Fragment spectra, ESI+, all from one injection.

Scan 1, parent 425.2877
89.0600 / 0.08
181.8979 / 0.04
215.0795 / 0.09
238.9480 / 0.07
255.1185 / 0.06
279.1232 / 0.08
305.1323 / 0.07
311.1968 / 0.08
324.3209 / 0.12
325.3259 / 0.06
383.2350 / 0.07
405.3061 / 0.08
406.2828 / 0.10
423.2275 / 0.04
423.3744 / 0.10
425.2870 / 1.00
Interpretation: Ion formula C22H42NaO6+; adduct and structure open. Another ion of the same compound would help confirm this. Retention time: 408 s.

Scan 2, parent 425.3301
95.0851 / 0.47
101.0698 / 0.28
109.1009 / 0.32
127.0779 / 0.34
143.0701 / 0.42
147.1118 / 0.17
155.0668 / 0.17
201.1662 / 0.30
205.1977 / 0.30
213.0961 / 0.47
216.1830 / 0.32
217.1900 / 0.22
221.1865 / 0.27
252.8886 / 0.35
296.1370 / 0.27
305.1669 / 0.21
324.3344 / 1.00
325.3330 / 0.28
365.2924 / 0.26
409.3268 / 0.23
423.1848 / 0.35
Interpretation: By mass alone: 147.1118 C6H15N2O2+, 109.1009 C8H13+, 101.0698 C4H9N2O+, 95.0851 C7H11+. Retention time: 487 s.

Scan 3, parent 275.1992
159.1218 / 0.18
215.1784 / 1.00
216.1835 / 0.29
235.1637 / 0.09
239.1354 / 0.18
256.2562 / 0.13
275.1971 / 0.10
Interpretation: Losses from the precursor: C2H4O2 to 215.1784. Ranked ion formulas (unconfirmed): C18H27O2+ (33% of fragment height). Retention time: 474 s.

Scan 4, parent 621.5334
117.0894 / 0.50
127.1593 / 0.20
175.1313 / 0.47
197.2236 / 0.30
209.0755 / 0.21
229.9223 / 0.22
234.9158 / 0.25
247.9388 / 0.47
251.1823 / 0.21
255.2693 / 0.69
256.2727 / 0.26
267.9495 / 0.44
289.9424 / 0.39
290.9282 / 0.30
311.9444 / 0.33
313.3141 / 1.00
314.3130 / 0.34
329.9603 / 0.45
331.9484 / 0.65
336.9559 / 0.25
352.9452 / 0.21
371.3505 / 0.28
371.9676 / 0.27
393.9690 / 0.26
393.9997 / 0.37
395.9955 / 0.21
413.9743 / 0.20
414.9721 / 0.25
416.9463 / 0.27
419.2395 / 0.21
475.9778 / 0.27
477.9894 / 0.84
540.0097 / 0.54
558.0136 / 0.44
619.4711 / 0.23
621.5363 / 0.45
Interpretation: Tentative composition C35H73O8+. This scan alone may not settle the call. Retention time: 532 s.

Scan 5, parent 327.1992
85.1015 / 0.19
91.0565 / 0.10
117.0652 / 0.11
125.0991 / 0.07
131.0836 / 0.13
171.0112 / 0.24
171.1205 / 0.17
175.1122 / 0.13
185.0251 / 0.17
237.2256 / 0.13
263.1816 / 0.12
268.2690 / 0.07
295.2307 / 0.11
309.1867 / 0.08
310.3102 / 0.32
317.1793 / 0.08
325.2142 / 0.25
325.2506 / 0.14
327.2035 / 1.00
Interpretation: Losses from the precursor: CH2O2 + H2O to 263.1816. By mass alone: 117.0652 C4H9N2O2+, 85.1015 C6H13+. Retention time: 364 s.

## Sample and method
Organism or sample type: Homo sapiens
Mass spectrometer: maXis
Preparation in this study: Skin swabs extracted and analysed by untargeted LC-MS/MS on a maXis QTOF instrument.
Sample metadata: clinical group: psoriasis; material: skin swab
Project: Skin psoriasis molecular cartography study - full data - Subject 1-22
Tags: Skin, Psoriasis
Repository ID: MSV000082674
